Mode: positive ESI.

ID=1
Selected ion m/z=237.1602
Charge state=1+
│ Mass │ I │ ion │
│ 55.055 │ 183 │ C4H7+ │
│ 72.081 │ 484 │ C4H10N+ │
│ 101.060 │ 281 │ C5H9O2+ │
│ 137.108 │ 447 │ C8H13N2+ │
│ 149.060 │ 391 │ C9H9O2+ (C4H12N2 lost) │
│ 188.034 │ 258 │  │
│ 192.066 │ 618 │  │
│ 206.045 │ 296 │  │
│ 220.134 │ 799 │ C13H18NO2+ (NH3 lost) │
│ 237.160 │ 999 │ precursor │
//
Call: Likely formula C13H20N2O2 ([M+H]+, ion C13H21N2O2+). RT = 51 s.
Possible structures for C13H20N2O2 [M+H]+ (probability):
N-(4-aminobutyl)-3-(4-hydroxyphenyl)propanimidic acid, NCCCCNC(=O)CCc1ccc(O)cc1 (22%)
N-(4-aminobutyl)-3-(2-hydroxyphenyl)propanamide, NCCCCNC(=O)CCc1ccccc1O (12%)
none of these (66%)

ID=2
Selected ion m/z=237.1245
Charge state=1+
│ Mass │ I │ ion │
│ 86.060 │ 340 │ C4H8NO+ │
│ 101.060 │ 422 │ C5H9O2+ │
│ 132.048 │ 951 │  │
│ 137.108 │ 701 │ C8H13N2+ │
│ 148.112 │ 392 │ C10H14N+ (C2H3NO3 lost) │
│ 174.059 │ 278 │  │
│ 175.123 │ 372 │ C11H15N2+ (CH2O3 lost) │
│ 188.034 │ 360 │  │
│ 192.066 │ 999 │ C10H10NO3+ (C2H7N lost) │
│ 206.045 │ 471 │  │
//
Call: Ion formula probably C12H17N2O3+. RT = 49 s

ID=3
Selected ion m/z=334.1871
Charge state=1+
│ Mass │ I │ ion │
│ 60.081 │ 272 │ C3H10N+ │
│ 70.066 │ 313 │ C4H8N+ │
│ 85.029 │ 973 │ C4H5O2+ │
│ 109.065 │ 203 │ C7H9O+ │
│ 137.060 │ 817 │ C8H9O2+ │
│ 155.070 │ 187 │ C8H11O3+ │
│ 173.081 │ 177 │ C8H13O4+ │
│ 173.092 │ 279 │  │
│ 211.097 │ 151 │  │
│ 334.187 │ 999 │ precursor │
//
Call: Probably CAR 8:1;O3, C15H27NO7, as [M+H]+. RT = 35 s

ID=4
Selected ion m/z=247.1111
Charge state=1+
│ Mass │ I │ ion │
│ 56.050 │ 345 │ C3H6N+ │
│ 70.066 │ 289 │ C4H8N+ │
│ 86.097 │ 335 │ C5H12N+ │
│ 104.053 │ 624 │ C4H10NS+ │
│ 107.049 │ 367 │ C7H7O+ │
│ 116.071 │ 999 │ C5H10NO2+ │
│ 135.044 │ 216 │ C8H7O2+ │
│ 171.065 │ 209 │  │
│ 201.123 │ 223 │ C9H17N2O3+ (CH2S lost) │
│ 231.069 │ 381 │  │
//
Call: Likely Methionylproline, CSCCC(N)C(=O)N1CCCC1C(=O)O or a close isomer (C10H18N2O3S, [M+H]+). Likely class: Carboxylic acids and derivatives. RT = 47 s.
Possible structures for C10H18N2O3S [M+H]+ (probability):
Methionylproline, CSCCC(N)C(=O)N1CCCC1C(=O)O (74%)
none of these (26%)

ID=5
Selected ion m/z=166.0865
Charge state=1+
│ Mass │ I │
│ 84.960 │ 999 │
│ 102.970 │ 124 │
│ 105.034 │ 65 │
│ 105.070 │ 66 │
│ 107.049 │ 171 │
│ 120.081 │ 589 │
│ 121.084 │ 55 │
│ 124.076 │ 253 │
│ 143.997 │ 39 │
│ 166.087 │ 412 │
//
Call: Composition C9H12NO2+; not identified further. Possibly formed in the source. RT = 52 s

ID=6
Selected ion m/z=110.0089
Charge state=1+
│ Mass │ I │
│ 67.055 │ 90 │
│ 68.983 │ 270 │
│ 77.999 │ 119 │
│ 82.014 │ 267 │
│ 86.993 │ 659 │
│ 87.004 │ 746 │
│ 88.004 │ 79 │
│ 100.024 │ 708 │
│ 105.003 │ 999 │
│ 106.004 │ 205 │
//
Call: Reads as magnesium adduct ion (MgC3H4NO2+). RT = 4 s

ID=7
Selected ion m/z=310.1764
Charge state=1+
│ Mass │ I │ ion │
│ 70.065 │ 853 │ C4H8N+ │
│ 98.060 │ 249 │ C5H8NO+ │
│ 116.071 │ 237 │ C5H10NO2+ │
│ 126.055 │ 256 │ C6H8NO2+ │
│ 165.055 │ 44 │ C9H9O3+ │
│ 167.118 │ 54 │ C9H15N2O+ │
│ 195.113 │ 142 │ C10H15N2O2+ │
│ 213.124 │ 999 │ C10H17N2O3+ (C5H7NO lost) │
│ 214.127 │ 113 │  │
│ 310.176 │ 369 │ precursor │
//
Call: Likely Pro-Pro-Pro, O=C(O)C1CCCN1C(=O)C1CCCN1C(=O)C1CCCN1 or a close isomer (C15H23N3O4, [M+H]+). Likely class: Polypeptides. RT = 34 s.
Possible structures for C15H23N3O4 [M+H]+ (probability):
Pro-Pro-Pro, O=C(O)C1CCCN1C(=O)C1CCCN1C(=O)C1CCCN1 (79%)
none of these (21%)

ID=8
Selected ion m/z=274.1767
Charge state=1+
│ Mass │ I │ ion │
│ 72.081 │ 403 │ C4H10N+ │
│ 84.081 │ 309 │ C5H10N+ │
│ 86.097 │ 191 │ C5H12N+ │
│ 116.071 │ 97 │ C5H10NO2+ │
│ 118.086 │ 117 │ C5H12NO2+ │
│ 129.102 │ 999 │ C6H13N2O+ │
│ 130.123 │ 365 │ C7H16NO+ │
│ 144.066 │ 125 │ C6H10NO3+ │
│ 157.097 │ 190 │ C7H13N2O2+ │
│ 161.092 │ 161 │ C6H13N2O3+ │
//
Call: Likely formula C12H23N3O4 ([M+H]+, ion C12H24N3O4+). This scan alone may not settle the call. RT = 50 s

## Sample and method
Organism or sample type: Mus musculus
Mass spectrometer: Q Exactive
Study design: Pregnant mouse dams were given ampicillin or PBS either before delivery (antepartum) or after birth (postpartum). Fecal and serum samples from dams and infants were profiled by untargeted LC-MS/MS over time to see how maternal antibiotics change the metabolome.
Run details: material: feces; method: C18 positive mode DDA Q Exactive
Data set: Maternal Infant Mouse Antibiotics
